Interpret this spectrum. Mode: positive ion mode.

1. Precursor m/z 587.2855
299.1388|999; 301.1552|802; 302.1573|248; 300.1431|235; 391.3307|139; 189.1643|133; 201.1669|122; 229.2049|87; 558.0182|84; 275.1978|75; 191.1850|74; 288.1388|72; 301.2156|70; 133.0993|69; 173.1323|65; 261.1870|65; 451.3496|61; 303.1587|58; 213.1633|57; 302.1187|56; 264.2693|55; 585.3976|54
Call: Best ion formula, uncertain: C33H39N4O6+. Likely class: Tetrapyrroles and derivatives. RT 410 s.
Assigned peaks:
- 302.1187: C20H16NO2+
- 301.1552: C17H21N2O3+
- 299.1388: C17H19N2O3+
- 288.1388: C20H18NO+
- 275.1978: C13H27N2O4+
- 261.1870: C17H25O2+
- 213.1633: C16H21+
- 189.1643: C14H21+
- 173.1323: C13H17+
Candidates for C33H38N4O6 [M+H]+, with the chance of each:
- 0.05 C=Cc1c(CC2=NC(=O)C(CCC(=O)O)=C2C)[nH]c(Cc2[nH]c(CC3=NC(=O)C(CCC(=O)O)=C3C)c(C)c2CC)c1C
- 0.05 CCC1=C(C)C(Cc2[nH]c(Cc3[nH]c(CC4=NC(=O)C(C)=C4CC)c(C)c3C=CC(=O)O)c(CCC(=O)O)c2C)=NC1=O
- 0.04 C=CC1=C(C)C(=O)NC1=Cc1[nH]c(Cc2[nH]c(CC3=NC(=O)C(CC)=C3C)c(C)c2CCC(=O)O)c(CCC(=O)O)c1C
- 0.86 other

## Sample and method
Species: Mus musculus
Acquired on: impact
Genotype: ApoE knockout
Material: feces
Project: ApoE-Knockout Mice Hypoxia Antibiotics
